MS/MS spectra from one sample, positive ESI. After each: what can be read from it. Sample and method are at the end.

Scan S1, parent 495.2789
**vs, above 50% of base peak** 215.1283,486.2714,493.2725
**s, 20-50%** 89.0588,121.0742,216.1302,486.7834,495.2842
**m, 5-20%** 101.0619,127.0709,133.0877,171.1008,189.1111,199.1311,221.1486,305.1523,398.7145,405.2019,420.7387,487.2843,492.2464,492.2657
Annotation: Ion formula probably C23H43O11+. This scan alone may not settle the call. Some main peaks are unassigned, so the spectrum may be mixed. RT 3.9 min.

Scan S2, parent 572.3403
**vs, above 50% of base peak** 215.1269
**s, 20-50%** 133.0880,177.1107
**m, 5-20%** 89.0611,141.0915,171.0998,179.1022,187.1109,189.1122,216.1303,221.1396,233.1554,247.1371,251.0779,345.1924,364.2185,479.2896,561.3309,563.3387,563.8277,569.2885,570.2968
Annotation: Tentatively [N-]=[N+]=NCCOCCOCCOCCOCCOCCOCCOCCOCCOCCOCCOCCO (C24H49N3O12, [M+H]+). This scan alone may not settle the call. Estimated probability 0.68. RT 4.0 min.
Chance of each structure for C24H49N3O12 [M+H]+: [N-]=[N+]=NCCOCCOCCOCCOCCOCCOCCOCCOCCOCCOCCOCCO 0.68; other 0.32
Annotated peaks: 133.0880 C9H11N+•; 141.0915 C8H13O2+; 179.1022 C6H15N2O4+; 187.1109 C13H15O+; 189.1122 C9H17O4+; 215.1269 C11H19O4+

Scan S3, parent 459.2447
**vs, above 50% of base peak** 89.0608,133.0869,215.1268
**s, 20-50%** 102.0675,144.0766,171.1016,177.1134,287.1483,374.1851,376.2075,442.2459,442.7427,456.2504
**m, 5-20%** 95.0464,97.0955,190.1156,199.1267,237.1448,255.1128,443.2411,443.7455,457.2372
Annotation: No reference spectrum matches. Formula: undetermined. Fragments with one fitting formula: 171.1016 C9H15O3+, 144.0766 C5H10N3O2+. RT 3.8 min.

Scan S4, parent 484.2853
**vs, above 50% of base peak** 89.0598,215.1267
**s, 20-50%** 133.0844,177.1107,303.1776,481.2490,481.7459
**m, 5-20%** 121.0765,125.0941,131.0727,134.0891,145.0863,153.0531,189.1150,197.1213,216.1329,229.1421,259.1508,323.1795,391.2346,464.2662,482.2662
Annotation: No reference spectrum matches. Formula: undetermined. Fragments with one fitting formula: 145.0863 C7H13O3+, 89.0598 C4H9O2+. Commonly read as 89.0598 (polyethylene glycol unit), though other structures fit. RT 3.9 min.

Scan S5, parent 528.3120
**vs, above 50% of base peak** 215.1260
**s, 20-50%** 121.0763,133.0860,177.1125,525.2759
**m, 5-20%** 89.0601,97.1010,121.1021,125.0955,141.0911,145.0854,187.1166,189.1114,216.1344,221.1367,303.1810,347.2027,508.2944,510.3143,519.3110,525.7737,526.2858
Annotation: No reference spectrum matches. Formula: undetermined. Fragments with one fitting formula: 145.0854 C7H13O3+, 141.0911 C8H13O2+, 133.0860 C6H13O3+, 121.0763 C7H9N2+, 97.1010 C7H13+, 89.0601 C4H9O2+. Commonly read as 133.0860 (polyethylene glycol unit), though other structures fit. RT 3.9 min.

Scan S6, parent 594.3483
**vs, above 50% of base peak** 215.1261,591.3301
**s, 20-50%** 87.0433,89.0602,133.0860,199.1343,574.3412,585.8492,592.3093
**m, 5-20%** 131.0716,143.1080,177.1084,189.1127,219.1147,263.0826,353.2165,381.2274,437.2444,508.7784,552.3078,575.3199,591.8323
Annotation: Ion formula probably C28H52NO12+. RT 4.0 min.

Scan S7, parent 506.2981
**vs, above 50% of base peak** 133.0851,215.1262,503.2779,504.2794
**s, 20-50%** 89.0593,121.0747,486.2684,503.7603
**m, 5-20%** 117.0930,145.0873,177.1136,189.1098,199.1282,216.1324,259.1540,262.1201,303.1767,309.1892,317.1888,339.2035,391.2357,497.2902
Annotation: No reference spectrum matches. Formula: undetermined. Fragments with one fitting formula: 89.0593 C4H9O2+. Commonly read as 89.0593 (polyethylene glycol unit), though other structures fit. RT 3.9 min.

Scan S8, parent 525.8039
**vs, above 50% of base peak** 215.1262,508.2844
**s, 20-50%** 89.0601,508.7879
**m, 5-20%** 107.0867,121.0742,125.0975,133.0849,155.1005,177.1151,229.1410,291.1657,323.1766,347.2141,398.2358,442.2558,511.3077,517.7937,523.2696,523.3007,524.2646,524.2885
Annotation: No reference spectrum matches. Formula: undetermined. Fragments with one fitting formula: 89.0601 C4H9O2+. Commonly read as 89.0601 (polyethylene glycol unit), though other structures fit. RT 3.9 min.

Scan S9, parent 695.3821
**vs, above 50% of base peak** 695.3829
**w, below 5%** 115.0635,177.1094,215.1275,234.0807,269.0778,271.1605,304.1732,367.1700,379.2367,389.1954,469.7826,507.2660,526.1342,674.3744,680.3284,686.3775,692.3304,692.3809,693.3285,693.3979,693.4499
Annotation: Ion formula C31H60NaO15+; adduct and structure open. Another ion of the same compound would help confirm this. RT 3.8 min.

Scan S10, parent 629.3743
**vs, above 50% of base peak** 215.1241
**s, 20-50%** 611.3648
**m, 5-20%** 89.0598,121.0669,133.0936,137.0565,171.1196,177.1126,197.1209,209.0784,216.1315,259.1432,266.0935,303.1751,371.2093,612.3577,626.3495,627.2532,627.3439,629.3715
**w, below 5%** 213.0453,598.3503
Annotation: Ion formula C29H57O14+; adduct and structure open. This scan alone may not settle the call. Some main peaks are unassigned, so the spectrum may be mixed. RT 3.8 min.

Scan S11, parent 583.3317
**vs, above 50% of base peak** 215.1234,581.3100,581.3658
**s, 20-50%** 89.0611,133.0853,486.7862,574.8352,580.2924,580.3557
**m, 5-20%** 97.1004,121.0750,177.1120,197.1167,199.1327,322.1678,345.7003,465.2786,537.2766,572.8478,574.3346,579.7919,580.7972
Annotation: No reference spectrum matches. Formula: undetermined. Fragments with one fitting formula: 121.0750 C7H9N2+, 97.1004 C7H13+. RT 4.0 min.

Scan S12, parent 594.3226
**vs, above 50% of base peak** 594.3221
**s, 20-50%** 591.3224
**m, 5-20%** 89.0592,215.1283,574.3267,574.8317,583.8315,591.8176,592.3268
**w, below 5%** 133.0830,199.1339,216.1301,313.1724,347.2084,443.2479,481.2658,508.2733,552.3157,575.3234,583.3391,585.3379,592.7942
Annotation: Ion formula probably C24H49N3NaO12+. Another ion of the same compound would help confirm this. RT 4.0 min.

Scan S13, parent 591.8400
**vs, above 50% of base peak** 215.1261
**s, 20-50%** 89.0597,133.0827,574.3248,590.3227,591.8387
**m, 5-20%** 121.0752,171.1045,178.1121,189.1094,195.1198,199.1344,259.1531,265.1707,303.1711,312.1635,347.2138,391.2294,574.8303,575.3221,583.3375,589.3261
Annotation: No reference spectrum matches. Formula: undetermined. Fragments with one fitting formula: 121.0752 C7H9N2+, 89.0597 C4H9O2+. Commonly read as 89.0597 (polyethylene glycol unit), though other structures fit. RT 4.0 min.

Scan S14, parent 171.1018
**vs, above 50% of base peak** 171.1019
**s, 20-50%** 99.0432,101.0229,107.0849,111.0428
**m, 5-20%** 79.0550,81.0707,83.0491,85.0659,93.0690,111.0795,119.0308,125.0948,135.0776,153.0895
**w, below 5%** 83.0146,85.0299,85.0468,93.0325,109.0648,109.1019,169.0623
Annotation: Likely formula C9H14O3 ([M+H]+, ion C9H15O3+). This scan alone may not settle the call. Estimated probability 0.82. RT 3.9 min.
Chance of each structure for C9H14O3 [M+H]+: 4-methoxy-2-propyl-2,3-dihydropyran-6-one, CCCC1CC(OC)=CC(=O)O1 0.10; other 0.90
Annotated peaks: 79.0550 C6H7+ (loss of C3H8O3); 83.0491 C5H7O+ (loss of C4H8O2); 93.0325 C6H5O+ (loss of C3H10O2); 93.0690 C7H9+ (loss of C2H6O3); 99.0432 C5H7O2+ (loss of C4H8O); 101.0229 C4H5O3+ (loss of C5H10); 107.0849 C8H11+ (loss of CH2O2 + H2O); 109.0648 C7H9O+ (loss of C2H6O2); 109.1019 C8H13+ (loss of CH2O3); 111.0795 C7H11O+ (loss of C2H4O2); 171.1019 C9H15O3+ precursor

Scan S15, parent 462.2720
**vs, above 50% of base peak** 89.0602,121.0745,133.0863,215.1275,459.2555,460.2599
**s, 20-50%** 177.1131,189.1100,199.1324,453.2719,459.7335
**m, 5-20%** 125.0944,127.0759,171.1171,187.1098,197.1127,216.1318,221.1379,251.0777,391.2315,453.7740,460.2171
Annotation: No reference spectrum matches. Formula: undetermined. Fragments with one fitting formula: 171.1171 C13H15+, 133.0863 C6H13O3+, 89.0602 C4H9O2+. Commonly read as 133.0863 (polyethylene glycol unit), 89.0602 (polyethylene glycol unit), though other structures fit. RT 3.8 min.

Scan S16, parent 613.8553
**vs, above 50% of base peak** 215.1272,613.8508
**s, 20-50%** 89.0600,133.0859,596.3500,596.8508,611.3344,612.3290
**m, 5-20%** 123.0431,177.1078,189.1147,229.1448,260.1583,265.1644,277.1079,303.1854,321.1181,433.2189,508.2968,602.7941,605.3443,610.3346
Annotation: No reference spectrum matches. Formula: undetermined. Fragments with one fitting formula: 133.0859 C6H13O3+, 89.0600 C4H9O2+. Commonly read as 133.0859 (polyethylene glycol unit), 89.0600 (polyethylene glycol unit), though other structures fit. RT 4.0 min.

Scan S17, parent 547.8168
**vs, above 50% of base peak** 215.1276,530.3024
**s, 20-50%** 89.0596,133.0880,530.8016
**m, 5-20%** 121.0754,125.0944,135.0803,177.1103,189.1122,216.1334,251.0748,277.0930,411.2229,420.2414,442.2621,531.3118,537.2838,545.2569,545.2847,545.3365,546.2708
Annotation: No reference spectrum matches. Formula: undetermined. Fragments with one fitting formula: 135.0803 C9H11O+, 121.0754 C7H9N2+, 89.0596 C4H9O2+. Commonly read as 89.0596 (polyethylene glycol unit), though other structures fit. RT 3.9 min.

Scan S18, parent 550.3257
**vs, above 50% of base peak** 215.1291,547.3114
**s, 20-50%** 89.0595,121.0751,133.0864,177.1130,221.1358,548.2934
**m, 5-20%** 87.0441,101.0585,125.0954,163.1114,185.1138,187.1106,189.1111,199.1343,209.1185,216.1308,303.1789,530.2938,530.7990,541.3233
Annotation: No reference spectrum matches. Formula: undetermined. Fragments with one fitting formula: 163.1114 C11H15O+, 121.0751 C7H9N2+, 89.0595 C4H9O2+, 87.0441 C4H7O2+. Commonly read as 89.0595 (polyethylene glycol unit), though other structures fit. RT 3.9 min.

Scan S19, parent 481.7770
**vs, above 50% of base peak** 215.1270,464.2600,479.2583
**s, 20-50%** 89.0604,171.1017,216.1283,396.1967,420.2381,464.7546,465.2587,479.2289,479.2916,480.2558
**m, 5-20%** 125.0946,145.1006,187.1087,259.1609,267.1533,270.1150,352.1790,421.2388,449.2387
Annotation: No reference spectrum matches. Formula: undetermined. Fragments with one fitting formula: 171.1017 C9H15O3+, 145.1006 C11H13+. RT 3.8 min.

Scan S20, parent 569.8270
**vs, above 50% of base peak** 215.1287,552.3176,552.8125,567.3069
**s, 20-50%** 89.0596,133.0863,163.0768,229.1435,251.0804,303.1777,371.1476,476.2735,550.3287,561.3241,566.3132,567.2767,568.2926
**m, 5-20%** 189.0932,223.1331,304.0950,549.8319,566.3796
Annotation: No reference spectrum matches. Formula: undetermined. Fragments with one fitting formula: 133.0863 C6H13O3+, 89.0596 C4H9O2+. Commonly read as 133.0863 (polyethylene glycol unit), 89.0596 (polyethylene glycol unit), though other structures fit. RT 3.9 min.

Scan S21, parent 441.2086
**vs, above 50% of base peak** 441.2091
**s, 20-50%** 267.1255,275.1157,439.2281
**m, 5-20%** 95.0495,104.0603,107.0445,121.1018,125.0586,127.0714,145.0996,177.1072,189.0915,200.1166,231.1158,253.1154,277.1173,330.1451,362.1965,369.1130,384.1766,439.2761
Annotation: Ion formula probably C20H34NaO9+. Another ion of the same compound would help confirm this. RT 3.9 min.

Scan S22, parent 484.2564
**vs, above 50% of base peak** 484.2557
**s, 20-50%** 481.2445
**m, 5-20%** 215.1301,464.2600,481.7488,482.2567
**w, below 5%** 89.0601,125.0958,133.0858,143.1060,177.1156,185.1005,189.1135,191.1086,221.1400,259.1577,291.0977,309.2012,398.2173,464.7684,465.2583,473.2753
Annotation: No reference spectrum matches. Formula: undetermined. Fragments with one fitting formula: 133.0858 C6H13O3+, 125.0958 C8H13O+, 89.0601 C4H9O2+. RT 3.8 min.
